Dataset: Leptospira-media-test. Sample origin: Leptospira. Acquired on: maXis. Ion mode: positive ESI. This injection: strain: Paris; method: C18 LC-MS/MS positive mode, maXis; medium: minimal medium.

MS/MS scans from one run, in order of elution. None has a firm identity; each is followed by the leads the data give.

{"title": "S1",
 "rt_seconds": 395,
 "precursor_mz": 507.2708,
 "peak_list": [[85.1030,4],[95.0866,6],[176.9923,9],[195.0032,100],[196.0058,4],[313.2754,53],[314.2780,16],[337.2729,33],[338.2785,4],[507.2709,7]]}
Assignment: Probably LPG 16:0, C22H45O9P, as [M+Na]+. Confidence 0.83.
Fragment ions: m/z 176.9923 C3H7NaO5P+ | m/z 195.0032 C3H9NaO6P+ | m/z 313.2754 C19H37O3+ | m/z 507.2709 precursor

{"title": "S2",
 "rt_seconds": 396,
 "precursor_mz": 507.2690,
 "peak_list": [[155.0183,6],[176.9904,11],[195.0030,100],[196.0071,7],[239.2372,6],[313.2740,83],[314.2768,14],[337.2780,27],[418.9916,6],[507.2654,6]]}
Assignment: Probably LPG 16:0, C22H45O9P, as [M+Na]+. Confidence 0.84.
Fragment ions: m/z 195.0030 C3H9NaO6P+ | m/z 239.2372 C16H31O+ | m/z 313.2740 C19H37O3+ | m/z 507.2654 precursor

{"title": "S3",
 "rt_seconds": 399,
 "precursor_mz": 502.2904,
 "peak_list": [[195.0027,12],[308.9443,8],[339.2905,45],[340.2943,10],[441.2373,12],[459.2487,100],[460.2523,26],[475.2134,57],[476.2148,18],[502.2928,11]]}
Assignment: C23H46NNaO7P+; most likely C23H46NO7P as [M+Na]+. No structure assigned. Likely class: Glycerophospholipids. Confidence 0.95.
Fragment ions: m/z 195.0027 C3H9NaO6P+ | m/z 339.2905 C21H39O3+ | m/z 441.2373 C21H39NaO6P+ | m/z 459.2487 C21H41NaO7P+ | m/z 502.2928 precursor

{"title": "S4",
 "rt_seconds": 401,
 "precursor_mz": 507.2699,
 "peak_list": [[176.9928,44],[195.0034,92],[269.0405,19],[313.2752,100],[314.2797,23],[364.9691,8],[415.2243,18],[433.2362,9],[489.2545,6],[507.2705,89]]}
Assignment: Probably LPG 16:0, C22H45O9P, as [M+Na]+. Confidence 0.90.
Fragment ions: m/z 176.9928 C3H7NaO5P+ | m/z 195.0034 C3H9NaO6P+ | m/z 313.2752 C19H37O3+ | m/z 433.2362 C21H38O7P+ | m/z 507.2705 precursor

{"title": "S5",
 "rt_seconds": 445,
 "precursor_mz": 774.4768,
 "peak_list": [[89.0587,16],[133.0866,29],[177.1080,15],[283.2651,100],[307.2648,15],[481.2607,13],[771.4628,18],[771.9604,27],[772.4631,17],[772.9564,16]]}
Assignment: Small ions: 89.0587 C4H9O2+.

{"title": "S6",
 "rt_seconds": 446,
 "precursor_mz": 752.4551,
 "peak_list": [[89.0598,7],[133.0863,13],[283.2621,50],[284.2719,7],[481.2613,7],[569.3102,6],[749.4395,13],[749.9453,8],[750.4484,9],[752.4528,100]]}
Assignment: Small ions: 89.0598 C4H9O2+.

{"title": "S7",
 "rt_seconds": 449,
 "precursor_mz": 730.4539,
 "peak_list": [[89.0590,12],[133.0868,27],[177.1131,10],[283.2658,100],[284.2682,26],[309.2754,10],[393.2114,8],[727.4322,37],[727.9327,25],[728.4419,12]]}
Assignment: Small ions: 89.0590 C4H9O2+.

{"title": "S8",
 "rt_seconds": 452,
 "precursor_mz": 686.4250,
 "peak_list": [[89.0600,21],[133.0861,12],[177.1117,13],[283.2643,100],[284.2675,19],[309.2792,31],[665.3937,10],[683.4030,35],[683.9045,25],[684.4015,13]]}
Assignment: Small ions: 89.0600 C4H9O2+.

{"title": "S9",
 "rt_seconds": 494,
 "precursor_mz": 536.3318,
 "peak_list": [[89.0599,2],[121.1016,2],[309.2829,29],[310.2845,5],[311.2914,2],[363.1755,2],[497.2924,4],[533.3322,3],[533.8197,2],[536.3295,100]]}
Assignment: Small ions: 121.1016 C9H13+, 89.0599 C4H9O2+.

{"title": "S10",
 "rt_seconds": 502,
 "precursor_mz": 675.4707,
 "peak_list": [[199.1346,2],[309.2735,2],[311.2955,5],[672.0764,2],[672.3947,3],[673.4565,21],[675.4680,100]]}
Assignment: Tentative composition C34H68NaO11+. Another ion of the same compound would help confirm this.

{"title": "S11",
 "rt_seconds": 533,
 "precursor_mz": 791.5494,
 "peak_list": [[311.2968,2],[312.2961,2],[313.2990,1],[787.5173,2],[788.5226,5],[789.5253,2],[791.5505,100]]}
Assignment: Composition C40H80NaO13+; not identified further. Another ion of the same compound would help confirm this.

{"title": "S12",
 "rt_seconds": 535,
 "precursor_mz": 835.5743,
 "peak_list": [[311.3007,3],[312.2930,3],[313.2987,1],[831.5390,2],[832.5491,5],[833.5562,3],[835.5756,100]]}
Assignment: Tentative composition C42H84NaO14+.

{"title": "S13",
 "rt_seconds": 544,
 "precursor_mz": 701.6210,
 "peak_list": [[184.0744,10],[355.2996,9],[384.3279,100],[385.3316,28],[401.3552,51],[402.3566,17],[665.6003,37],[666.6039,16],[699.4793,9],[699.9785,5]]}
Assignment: Tentative composition C44H81N2O4+. Likely class: Fatty Acyls. Confidence 0.67.
Ranked candidates for C44H80N2O4 [M+H]+: CCCCCCC(O)CCCCCCCCCCC(=O)NCc1cccc(CNC(=O)CCCCCCCCCCC(O)CCCCCC)c1: 0.28 | CCCCCCC(O)CCCCCCCCCCC(=O)NCc1ccc(CNC(=O)CCCCCCCCCCC(O)CCCCCC)cc1: 0.17 | CCCCCCCC(O)CCCCCCCCCC(=O)NCc1cccc(CNC(=O)CCCCCCCCCC(O)CCCCCCC)c1: 0.03 | not listed: 0.52
Fragment ions: m/z 355.2996 C25H39O+ | m/z 384.3279 C26H42NO+ | m/z 665.6003 C44H77N2O2+

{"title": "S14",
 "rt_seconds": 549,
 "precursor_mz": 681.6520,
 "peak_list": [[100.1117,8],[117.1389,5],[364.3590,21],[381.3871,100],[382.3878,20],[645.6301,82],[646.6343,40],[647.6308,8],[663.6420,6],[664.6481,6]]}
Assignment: Composition C42H85N2O4+; not identified further. Likely class: Fatty Acyls. Confidence 1.00.
Fragment ions: m/z 100.1117 C6H14N+ | m/z 117.1389 C6H17N2+ | m/z 364.3590 C24H46NO+ | m/z 645.6301 C42H81N2O2+ | m/z 663.6420 C42H83N2O3+

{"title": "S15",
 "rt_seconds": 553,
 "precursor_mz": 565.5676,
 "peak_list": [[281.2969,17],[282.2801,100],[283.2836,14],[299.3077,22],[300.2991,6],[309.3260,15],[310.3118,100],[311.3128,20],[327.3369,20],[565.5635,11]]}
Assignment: Likely N-[2-(hexadecanoylamino)ethyl]octadecanamide, CCCCCCCCCCCCCCCCCC(=O)NCCNC(=O)CCCCCCCCCCCCCCC or a close isomer (C36H72N2O2, [M+H]+). Likely class: Fatty Acyls. Confidence 0.73.
Ranked candidates for C36H72N2O2 [M+H]+: N-[2-(hexadecanoylamino)ethyl]octadecanamide, CCCCCCCCCCCCCCCCCC(=O)NCCNC(=O)CCCCCCCCCCCCCCC: 0.73 | not listed: 0.27
Fragment ions: m/z 282.2801 C18H36NO+ | m/z 309.3260 C20H41N2+ | m/z 310.3118 C20H40NO+ | m/z 327.3369 C20H43N2O+ | m/z 565.5635 precursor
